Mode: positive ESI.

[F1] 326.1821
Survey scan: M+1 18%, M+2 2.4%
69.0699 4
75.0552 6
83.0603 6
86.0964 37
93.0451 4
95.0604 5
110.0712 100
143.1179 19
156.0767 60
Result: [M+H]+ of C14H23N5O4; a weak lead is CCC(C)C(NC(=O)CN)C(=O)NC(Cc1cnc[nH]1)C(=O)O or something close to it. Likely class: Polypeptides. Estimated probability 0.52. It comes off at 637 s. Energy setting: 50.
Possible structures for C14H23N5O4 [M+H]+ (probability): CCC(C)C(NC(=O)CN)C(=O)NC(Cc1cnc[nH]1)C(=O)O: 0.38; CC(C)CC(NC(=O)CN)C(=O)NC(Cc1cnc[nH]1)C(=O)O: 0.05; other: 0.57

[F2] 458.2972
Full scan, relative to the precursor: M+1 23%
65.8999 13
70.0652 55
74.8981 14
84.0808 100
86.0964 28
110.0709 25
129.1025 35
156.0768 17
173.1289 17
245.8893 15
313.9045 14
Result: C21H40N5O6+; most likely C21H39N5O6 as [M+H]+. No structure assigned. Estimated probability 0.79. It comes off at 639 s. Energy setting: 50.

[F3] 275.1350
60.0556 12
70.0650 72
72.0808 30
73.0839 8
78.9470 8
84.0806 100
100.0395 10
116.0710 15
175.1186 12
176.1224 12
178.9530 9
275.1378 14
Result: [M+H]+ of C10H18N4O5; a weak lead is 5-carbamimidamido-2-(3-carboxypropanoylamino)pentanoic acid, NC(N)=NCCCC(NC(=O)CCC(=O)O)C(=O)O or something close to it. Likely class: Carboxylic acids and derivatives. Estimated probability 0.58. It comes off at 636 s. Energy setting: 50.

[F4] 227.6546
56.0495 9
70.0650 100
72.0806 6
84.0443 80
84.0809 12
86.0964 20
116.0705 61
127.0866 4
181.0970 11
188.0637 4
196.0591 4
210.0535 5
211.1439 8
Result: Formula: undetermined. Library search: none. It comes off at 637 s. Energy setting: 50.

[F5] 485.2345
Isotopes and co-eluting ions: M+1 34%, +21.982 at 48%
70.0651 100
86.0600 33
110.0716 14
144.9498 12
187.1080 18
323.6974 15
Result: C20H33N6O8+; most likely C20H32N6O8 as [M+H]+. No structure assigned. A better scan would help confirm this. Estimated probability 0.74. It comes off at 637 s. Energy setting: 50.

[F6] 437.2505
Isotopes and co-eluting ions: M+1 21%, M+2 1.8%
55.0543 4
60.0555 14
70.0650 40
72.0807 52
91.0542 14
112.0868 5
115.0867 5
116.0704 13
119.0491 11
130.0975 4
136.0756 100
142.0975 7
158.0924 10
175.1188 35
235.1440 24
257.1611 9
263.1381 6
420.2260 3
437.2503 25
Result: [M+H]+ of C20H32N6O5; a weak lead is Tyr-Val-Arg, CC(C)C(NC(=O)C(N)Cc1ccc(O)cc1)C(=O)NC(CCCN=C(N)N)C(=O)O or something close to it. Likely class: Polypeptides. Estimated probability 0.52. It comes off at 637 s. Energy setting: 50.
Possible structures for C20H32N6O5 [M+H]+ (probability): Tyr-Val-Arg, CC(C)C(NC(=O)C(N)Cc1ccc(O)cc1)C(=O)NC(CCCN=C(N)N)C(=O)O: 0.24; other: 0.76

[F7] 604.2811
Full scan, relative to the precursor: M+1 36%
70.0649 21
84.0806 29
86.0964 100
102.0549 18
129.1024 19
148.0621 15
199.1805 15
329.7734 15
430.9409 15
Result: C25H42N5O12+; most likely C25H41N5O12 as [M+H]+. No structure assigned. Likely class: Polypeptides. A better scan would help confirm this. Estimated probability 0.93. It comes off at 638 s. Energy setting: 50.

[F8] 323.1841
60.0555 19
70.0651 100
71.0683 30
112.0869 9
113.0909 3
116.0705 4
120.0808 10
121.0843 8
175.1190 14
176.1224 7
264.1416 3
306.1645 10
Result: Low-mass fragments fit 120.0808 C8H10N+, 112.0869 C5H10N3+, 70.0651 C4H8N+. Often a marker: 70.0651 (proline immonium); isomers are possible. Formula: undetermined. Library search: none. The spectrum may be mixed. It comes off at 638 s. Energy setting: 50.

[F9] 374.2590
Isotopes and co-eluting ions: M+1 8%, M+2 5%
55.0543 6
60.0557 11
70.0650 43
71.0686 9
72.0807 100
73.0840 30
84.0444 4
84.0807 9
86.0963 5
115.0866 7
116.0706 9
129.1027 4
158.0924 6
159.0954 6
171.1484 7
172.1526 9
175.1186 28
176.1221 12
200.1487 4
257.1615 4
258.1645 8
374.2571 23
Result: Best ion formula, uncertain: C16H33N6O4+. What was isolated is the M+1 isotope of that ion. Estimated probability 0.78. It comes off at 636 s. Energy setting: 50.

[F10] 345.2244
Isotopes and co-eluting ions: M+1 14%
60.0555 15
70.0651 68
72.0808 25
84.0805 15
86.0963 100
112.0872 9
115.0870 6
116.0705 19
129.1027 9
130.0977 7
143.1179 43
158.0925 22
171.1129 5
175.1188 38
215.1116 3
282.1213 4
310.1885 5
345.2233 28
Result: [M+H]+ of C14H28N6O4; a weak lead is Gly-Ile-Arg, CCC(C)C(NC(=O)CN)C(=O)NC(CCCN=C(N)N)C(=O)O or something close to it. Likely class: Polypeptides. Estimated probability 0.52. It comes off at 639 s. Energy setting: 50.

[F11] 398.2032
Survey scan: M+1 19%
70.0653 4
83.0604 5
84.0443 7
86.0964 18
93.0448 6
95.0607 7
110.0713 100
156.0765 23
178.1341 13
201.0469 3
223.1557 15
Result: [M+H]+ of C17H27N5O6; a weak lead is CCC(C)C(NC(=O)C(N)Cc1cnc[nH]1)C(=O)NC(CCC(=O)O)C(=O)O or something close to it. Likely class: Polypeptides. Estimated probability 0.52. It comes off at 638 s. Energy setting: 50.
Possible structures for C17H27N5O6 [M+H]+ (probability): CCC(C)C(NC(=O)C(N)Cc1cnc[nH]1)C(=O)NC(CCC(=O)O)C(=O)O: 0.40; CC(C)CC(NC(=O)C(N)Cc1cnc[nH]1)C(=O)NC(CCC(=O)O)C(=O)O: 0.08; other: 0.52

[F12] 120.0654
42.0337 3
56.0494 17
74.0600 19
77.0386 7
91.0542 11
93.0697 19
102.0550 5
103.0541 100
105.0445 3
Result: Composition C4H10NO3+; not identified further. The spectrum may be mixed. It comes off at 636 s. Energy setting: 50.

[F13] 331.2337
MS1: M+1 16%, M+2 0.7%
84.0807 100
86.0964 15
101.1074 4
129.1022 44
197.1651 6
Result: [M+H]+ of C15H30N4O4; a weak lead is Lys-Ala-Leu, CC(C)CC(NC(=O)C(C)NC(=O)C(N)CCCCN)C(=O)O or something close to it. Estimated probability 0.52. It comes off at 637 s. Energy setting: 50.
Possible structures for C15H30N4O4 [M+H]+ (probability): Lys-Ala-Ile, CCC(C)C(NC(=O)C(C)NC(=O)C(N)CCCCN)C(=O)O: 0.30; Lys-Ala-Leu, CC(C)CC(NC(=O)C(C)NC(=O)C(N)CCCCN)C(=O)O: 0.12; Lys-Ile-Ala, CCC(C)C(NC(=O)C(N)CCCCN)C(=O)NC(C)C(=O)O: 0.05; other: 0.53

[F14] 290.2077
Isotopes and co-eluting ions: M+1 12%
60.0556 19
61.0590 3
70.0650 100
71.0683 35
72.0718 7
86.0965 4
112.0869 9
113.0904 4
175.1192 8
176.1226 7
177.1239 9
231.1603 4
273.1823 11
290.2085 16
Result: Neutral losses: NH3 to 273.1823. Low-mass fragments fit 112.0869 C5H10N3+, 70.0650 C4H8N+. Often a marker: 70.0650 (proline immonium); isomers are possible. Formula: undetermined. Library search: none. It comes off at 637 s. Energy setting: 50.

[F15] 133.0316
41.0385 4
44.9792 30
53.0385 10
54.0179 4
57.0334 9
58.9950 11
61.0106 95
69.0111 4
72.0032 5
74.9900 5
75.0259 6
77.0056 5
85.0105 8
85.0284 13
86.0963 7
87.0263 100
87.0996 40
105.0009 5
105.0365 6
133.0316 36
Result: Neutral losses: CH2O2 to 87.0263. C5H9O2S+; most likely C5H8O2S as [M+H]+. No structure assigned. Estimated probability 0.73. The spectrum may be mixed. It comes off at 635 s. Energy setting: 50.
Possible structures for C5H8O2S [M+H]+ (probability): 3-methylsulfanyloxolan-2-one, CSC1CCOC1=O: 0.19; other: 0.81

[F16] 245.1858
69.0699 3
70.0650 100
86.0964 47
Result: C12H25N2O3+; most likely C12H24N2O3 as [M+H]+. No structure assigned. Likely class: Carboxylic acids and derivatives. A better scan would help confirm this. Estimated probability 0.88. The spectrum may be mixed. It comes off at 638 s. Energy setting: 50.

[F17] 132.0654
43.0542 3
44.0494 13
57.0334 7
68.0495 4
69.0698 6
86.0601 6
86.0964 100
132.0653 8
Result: Composition C5H10NO3+; not identified further. Some main peaks are unassigned, so the spectrum may be mixed. The spectrum may be mixed. It comes off at 636 s. Energy setting: 50.

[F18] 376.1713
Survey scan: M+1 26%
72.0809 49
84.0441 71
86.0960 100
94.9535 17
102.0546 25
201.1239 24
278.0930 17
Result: [M+H]+ of C15H25N3O8; a weak lead is Asp-Leu-Glu, CC(C)CC(NC(=O)C(N)CC(=O)O)C(=O)NC(CCC(=O)O)C(=O)O or something close to it. Likely class: Polypeptides. Estimated probability 0.53. It comes off at 639 s. Energy setting: 50.
Possible structures for C15H25N3O8 [M+H]+ (probability): Leu-Asp-Glu, CC(C)CC(N)C(=O)NC(CC(=O)O)C(=O)NC(CCC(=O)O)C(=O)O: 0.14; Leu-Glu-Asp, CC(C)CC(N)C(=O)NC(CCC(=O)O)C(=O)NC(CC(=O)O)C(=O)O: 0.04; Asp-Leu-Glu, CC(C)CC(NC(=O)C(N)CC(=O)O)C(=O)NC(CCC(=O)O)C(=O)O: 0.04; other: 0.78

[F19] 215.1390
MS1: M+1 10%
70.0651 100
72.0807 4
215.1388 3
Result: [M+H]+ of C10H18N2O3; probably H-Pro-Val-OH, CC(C)C(NC(=O)C1CCCN1)C(=O)O or a near isomer. Likely class: Carboxylic acids and derivatives. Estimated probability 0.78. It comes off at 639 s. Energy setting: 50.
Possible structures for C10H18N2O3 [M+H]+ (probability): H-Pro-Val-OH, CC(C)C(NC(=O)C1CCCN1)C(=O)O: 0.78; other: 0.22

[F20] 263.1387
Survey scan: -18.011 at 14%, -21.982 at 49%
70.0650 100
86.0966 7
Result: Best ion formula, uncertain: C14H19N2O3+. Estimated probability 0.80. It comes off at 638 s. Energy setting: 50.

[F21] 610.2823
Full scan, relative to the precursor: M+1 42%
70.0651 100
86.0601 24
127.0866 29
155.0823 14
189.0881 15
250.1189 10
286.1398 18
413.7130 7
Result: [M+H]+ of C26H39N7O10; a weak lead is NCC(=O)N1CCCC1C(=O)N1CC(O)CC1C(=O)NCC(=O)N1CCCC1C(=O)N1CC(O)CC1C(=O)NCC(=O)O or something close to it. Likely class: Carboxylic acids and derivatives. Estimated probability 0.55. It comes off at 637 s. Energy setting: 50.
Possible structures for C26H39N7O10 [M+H]+ (probability): NCC(=O)N1CCCC1C(=O)N1CC(O)CC1C(=O)NCC(=O)N1CCCC1C(=O)N1CC(O)CC1C(=O)NCC(=O)O: 0.55; other: 0.45

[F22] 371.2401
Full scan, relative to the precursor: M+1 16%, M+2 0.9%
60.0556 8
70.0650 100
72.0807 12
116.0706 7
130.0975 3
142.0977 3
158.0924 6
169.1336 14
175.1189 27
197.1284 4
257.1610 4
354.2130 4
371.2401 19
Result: [M+H]+ of C16H30N6O4; a weak lead is prolylvalylarginine, CC(C)C(NC(=O)C1CCCN1)C(=O)NC(CCCN=C(N)N)C(=O)O or something close to it. Likely class: Polypeptides. Estimated probability 0.66. It comes off at 639 s. Energy setting: 50.
Possible structures for C16H30N6O4 [M+H]+ (probability): prolylvalylarginine, CC(C)C(NC(=O)C1CCCN1)C(=O)NC(CCCN=C(N)N)C(=O)O: 0.66; other: 0.34

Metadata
Sample origin: Escherichia coli
MS platform: Thermo Orbitrap Exploris 240
Time: 2 h
Strain: clinical isolate
Material: culture supernatant
Treatment: untreated growth control
This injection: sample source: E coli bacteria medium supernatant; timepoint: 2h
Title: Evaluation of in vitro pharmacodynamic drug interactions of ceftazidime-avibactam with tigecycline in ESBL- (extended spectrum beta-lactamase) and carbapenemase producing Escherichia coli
